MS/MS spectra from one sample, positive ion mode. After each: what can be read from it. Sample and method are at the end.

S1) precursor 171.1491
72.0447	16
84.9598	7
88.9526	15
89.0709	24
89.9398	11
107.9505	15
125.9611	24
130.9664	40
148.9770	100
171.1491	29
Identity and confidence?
Best ion formula, uncertain: C9H19N2O+. Much of the strong signal is not assigned to this ion. RT 2.1 min.

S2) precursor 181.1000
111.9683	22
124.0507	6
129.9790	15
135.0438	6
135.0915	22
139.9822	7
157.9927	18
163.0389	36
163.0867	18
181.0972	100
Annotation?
Best ion formula, uncertain: C9H13N2O2+. RT 2.1 min.

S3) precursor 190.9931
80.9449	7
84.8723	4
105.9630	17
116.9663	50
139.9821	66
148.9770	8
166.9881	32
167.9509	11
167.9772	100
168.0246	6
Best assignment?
Likely inorganic or metal-containing ion. RT 2.1 min.

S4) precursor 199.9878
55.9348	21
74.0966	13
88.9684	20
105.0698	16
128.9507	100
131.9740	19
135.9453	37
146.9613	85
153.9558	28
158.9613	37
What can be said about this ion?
Likely inorganic or metal-containing ion. RT 2.1 min.

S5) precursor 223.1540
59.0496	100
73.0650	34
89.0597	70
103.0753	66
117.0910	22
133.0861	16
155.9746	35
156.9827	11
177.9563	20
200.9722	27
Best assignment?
C10H23O5+; most likely C10H22O5 as [M+H]+. No structure assigned. Class: Organooxygen compounds. RT 2.1 min.
Peak assignments: 59.0496 C3H7O+; 73.0650 C4H9O+; 89.0597 C4H9O2+; 103.0753 C5H11O2+; 117.0910 C6H13O2+; 133.0861 C6H13O3+ (loss of C4H10O2)
Candidates for C10H22O5 [M+H]+, with the chance of each: Tetraglyme, COCCOCCOCCOCCOC: 0.30; 3,6,9,12-Tetraoxatetradecan-1-ol, CCOCCOCCOCCOCCO: 0.03; not listed: 0.67

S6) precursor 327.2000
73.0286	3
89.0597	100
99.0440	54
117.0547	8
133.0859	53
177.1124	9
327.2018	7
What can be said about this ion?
[M+H]+ of C14H30O8, probably heptaethylene glycol, OCCOCCOCCOCCOCCOCCOCCO. Class: Organooxygen compounds. RT 2.1 min.
Peak assignments: 89.0597 C4H9O2+ (*CCOCCO); 99.0440 C5H7O2+; 117.0547 C5H9O3+; 133.0859 C6H13O3+ (*CCOCCOCCO); 177.1124 C8H17O4+ (*CCOCCOCCOCCO); 327.2018 precursor
Candidates for C14H30O8 [M+H]+, with the chance of each: heptaethylene glycol, OCCOCCOCCOCCOCCOCCOCCO: 0.78; not listed: 0.22

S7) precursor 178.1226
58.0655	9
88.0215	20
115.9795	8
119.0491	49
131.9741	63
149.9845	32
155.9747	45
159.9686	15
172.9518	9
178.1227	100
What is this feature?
Composition C11H16NO+; not identified further. Much of the strong signal is not assigned to this ion. RT 2.1 min.

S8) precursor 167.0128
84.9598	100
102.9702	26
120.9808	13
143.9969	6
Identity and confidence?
Likely inorganic or metal-containing ion. RT 2.1 min.

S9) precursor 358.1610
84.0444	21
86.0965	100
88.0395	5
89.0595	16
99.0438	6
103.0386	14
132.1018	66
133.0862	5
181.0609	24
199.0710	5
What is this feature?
C15H24N3O7+; most likely C15H23N3O7 as [M+H]+. No structure assigned. RT 2.1 min.
Peak assignments: 84.0444 C4H6NO+; 86.0965 C5H12N+; 88.0395 C3H6NO2+; 89.0595 C4H9O2+; 99.0438 C5H7O2+; 103.0386 C4H7O3+; 132.1018 C6H14NO2+; 133.0862 C6H13O3+; 181.0609 C8H9N2O3+; 199.0710 C8H11N2O4+
Candidates for C15H23N3O7 [M+H]+, with the chance of each: CCC(C)C(NC(=O)C(CC(=O)O)NC(=O)C1CCC(=O)N1)C(=O)O (in silico): 0.14; not listed: 0.86

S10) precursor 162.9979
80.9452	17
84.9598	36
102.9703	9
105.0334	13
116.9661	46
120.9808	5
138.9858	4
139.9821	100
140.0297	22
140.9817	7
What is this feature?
Likely inorganic or metal-containing ion. A better scan would help confirm this. RT 2.2 min.

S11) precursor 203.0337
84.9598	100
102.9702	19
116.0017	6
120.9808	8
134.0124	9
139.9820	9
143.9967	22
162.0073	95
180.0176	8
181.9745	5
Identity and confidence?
Reads as calcium adduct ion (CaC5H11N2O4+). RT 2.2 min.

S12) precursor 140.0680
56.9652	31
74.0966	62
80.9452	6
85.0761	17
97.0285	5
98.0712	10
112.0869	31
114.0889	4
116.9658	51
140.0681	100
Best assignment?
Composition C5H11NNaO2+; not identified further. This ion alone may not settle the call. Much of the strong signal is not assigned to this ion. RT 2.2 min.

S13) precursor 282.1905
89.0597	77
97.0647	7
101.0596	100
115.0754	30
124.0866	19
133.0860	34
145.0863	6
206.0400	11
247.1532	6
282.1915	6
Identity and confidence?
[M+NH4]+ of C12H24O6; best candidate, uncertain: 18-Crown-6, C1COCCOCCOCCOCCOCCO1. RT 2.2 min.
Peak assignments: 89.0597 C4H9O2+; 97.0647 C6H9O+; 101.0596 C5H9O2+; 115.0754 C6H11O2+; 133.0860 C6H13O3+; 145.0863 C7H13O3+; 247.1532 C12H23O5+ (loss of H2O + NH3); 282.1915 precursor
Candidates for C12H24O6 [M+NH4]+, with the chance of each: 18-Crown-6, C1COCCOCCOCCOCCOCCO1: 0.59; 15-methyl-1,4,7,10,13-pentaoxacyclohexadecan-15-ol, CC1(O)COCCOCCOCCOCCOC1: 0.04; CC(=O)CCOCCOCCOCCOCCO: 0.03; not listed: 0.34

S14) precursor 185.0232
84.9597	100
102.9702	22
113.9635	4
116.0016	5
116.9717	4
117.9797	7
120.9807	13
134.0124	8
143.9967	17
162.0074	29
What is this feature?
Reads as calcium adduct ion (CaC5H9N2O3+). RT 2.2 min.

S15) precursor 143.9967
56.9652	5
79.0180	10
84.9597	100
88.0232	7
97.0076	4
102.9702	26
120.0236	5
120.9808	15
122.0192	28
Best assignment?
Likely inorganic or metal-containing ion. RT 2.2 min.

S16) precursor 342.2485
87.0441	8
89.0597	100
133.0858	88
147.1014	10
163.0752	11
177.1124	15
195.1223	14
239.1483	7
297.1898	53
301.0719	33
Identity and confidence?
C15H36NO7+; most likely C15H32O7 as [M+NH4]+. No structure assigned. A better scan would help confirm this. RT 2.2 min.
Peak assignments: 87.0441 C4H7O2+; 89.0597 C4H9O2+; 133.0858 C6H13O3+; 147.1014 C7H15O3+; 163.0752 C10H11O2+; 177.1124 C8H17O4+; 195.1223 C8H19O5+; 239.1483 C10H23O6+; 297.1898 C13H29O7+ (loss of C2H7N)

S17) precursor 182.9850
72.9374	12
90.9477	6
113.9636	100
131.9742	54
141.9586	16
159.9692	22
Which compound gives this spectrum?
Likely inorganic or metal-containing ion. RT 2.2 min.

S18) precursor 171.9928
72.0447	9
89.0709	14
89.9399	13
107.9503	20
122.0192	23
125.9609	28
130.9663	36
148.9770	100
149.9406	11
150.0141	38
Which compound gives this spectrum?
Likely inorganic or metal-containing ion. RT 2.2 min.

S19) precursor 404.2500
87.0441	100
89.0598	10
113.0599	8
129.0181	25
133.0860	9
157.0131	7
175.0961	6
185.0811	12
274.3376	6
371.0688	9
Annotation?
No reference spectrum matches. Formula: undetermined. Low-mass fragments fit 157.0131 C6H5O5+, 133.0860 C6H13O3+, 129.0181 C5H5O4+, 113.0599 C6H9O2+, 89.0598 C4H9O2+, 87.0441 C4H7O2+. RT 2.3 min.

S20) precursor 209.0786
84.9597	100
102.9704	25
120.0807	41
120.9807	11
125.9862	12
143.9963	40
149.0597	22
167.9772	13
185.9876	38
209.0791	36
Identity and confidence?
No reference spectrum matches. Formula: undetermined. RT 2.3 min.

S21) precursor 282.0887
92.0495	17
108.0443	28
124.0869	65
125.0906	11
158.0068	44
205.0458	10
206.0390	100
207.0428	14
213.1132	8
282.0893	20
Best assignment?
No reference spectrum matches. Formula: undetermined. Low-mass fragments fit 108.0443 C6H6NO+, 92.0495 C6H6N+. RT 2.3 min.

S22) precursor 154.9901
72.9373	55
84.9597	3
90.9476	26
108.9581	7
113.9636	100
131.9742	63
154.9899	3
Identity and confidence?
Likely inorganic or metal-containing ion. RT 2.3 min.

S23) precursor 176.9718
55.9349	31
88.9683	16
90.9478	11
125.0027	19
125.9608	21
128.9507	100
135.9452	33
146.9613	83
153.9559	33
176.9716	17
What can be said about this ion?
Likely inorganic or metal-containing ion. RT 2.3 min.

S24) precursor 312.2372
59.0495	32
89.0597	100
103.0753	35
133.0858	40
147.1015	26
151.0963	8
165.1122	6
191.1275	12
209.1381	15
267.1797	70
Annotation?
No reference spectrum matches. Formula: undetermined. Losses from the precursor: C2H7N to 267.1797. Low-mass fragments fit 165.1122 C7H17O4+, 151.0963 C6H15O4+, 103.0753 C5H11O2+, 89.0597 C4H9O2+, 59.0495 C3H7O+. Possible markers: 89.0597 (polyethylene glycol unit). RT 2.3 min.

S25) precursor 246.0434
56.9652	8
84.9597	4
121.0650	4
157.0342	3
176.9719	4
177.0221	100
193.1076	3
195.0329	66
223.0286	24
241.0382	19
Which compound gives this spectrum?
Reads as calcium adduct ion (CaC11H12NO3+). RT 2.3 min.

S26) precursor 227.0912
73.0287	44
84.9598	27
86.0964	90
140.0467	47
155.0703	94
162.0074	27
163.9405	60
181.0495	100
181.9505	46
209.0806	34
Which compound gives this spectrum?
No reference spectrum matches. Formula: undetermined. Losses from the precursor: H2O to 209.0806, C2H6O to 181.0495. Low-mass fragments fit 155.0703 C8H11O3+, 73.0287 C3H5O2+. RT 2.3 min.

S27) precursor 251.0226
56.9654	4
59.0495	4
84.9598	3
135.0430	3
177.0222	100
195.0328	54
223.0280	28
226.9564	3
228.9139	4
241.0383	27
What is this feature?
Reads as calcium adduct ion (CaC10H11O5+). RT 2.3 min.

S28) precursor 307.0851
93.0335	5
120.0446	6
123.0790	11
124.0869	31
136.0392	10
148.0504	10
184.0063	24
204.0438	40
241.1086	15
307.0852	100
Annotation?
[M+H]+ of C13H14N4O3S, probably Cc1cc(C)nc(NS(=O)(=O)c2ccc(NC=O)cc2)n1. Class: Benzene and substituted derivatives. RT 2.3 min.
Peak assignments: 93.0335 C6H5O+; 120.0446 C7H6NO+ (*c1ccc(NC=O)cc1); 123.0790 C6H9N3+•; 124.0869 C6H10N3+ (*Nc1nc(C)cc(C)n1); 136.0392 C7H6NO2+; 148.0504 C7H6N3O+; 184.0063 C7H6NO3S+ (*S(=O)(=O)c1ccc(NC=O)cc1); 204.0438 C6H10N3O3S+; 241.1086 C13H13N4O+ (loss of H2O2S); 307.0852 precursor
Candidates for C13H14N4O3S [M+H]+, with the chance of each: Cc1cc(C)nc(NS(=O)(=O)c2ccc(NC=O)cc2)n1: 0.73; not listed: 0.27

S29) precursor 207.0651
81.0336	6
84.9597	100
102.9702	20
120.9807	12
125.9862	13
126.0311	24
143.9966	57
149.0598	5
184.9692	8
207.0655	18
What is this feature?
Reads as calcium adduct ion (CaC5H15N2O4+). RT 2.4 min.

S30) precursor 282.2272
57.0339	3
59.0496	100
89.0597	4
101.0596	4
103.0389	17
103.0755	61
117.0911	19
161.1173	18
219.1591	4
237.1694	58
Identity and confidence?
Best ion formula, uncertain: C13H32NO5+. Class: Organooxygen compounds. RT 2.4 min.
Peak assignments: 59.0496 C3H7O+; 89.0597 C4H9O2+; 101.0596 C5H9O2+; 103.0389 C4H7O3+; 103.0755 C5H11O2+; 117.0911 C6H13O2+; 237.1694 C11H25O5+ (loss of C2H7N)

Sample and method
Source: Homo sapiens
Mass spectrometer: Q Exactive
Study design: Human samples (likely saliva cortisol series) collected at several times of day and profiled by untargeted LC-MS as part of a SEED project. The design supports comparing collection time points within the same subject.
Preparation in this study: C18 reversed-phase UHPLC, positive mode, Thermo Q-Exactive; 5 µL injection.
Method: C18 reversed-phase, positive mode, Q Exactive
Time: waking
Dataset: SEED - - part 1 Jan 2018
Accession: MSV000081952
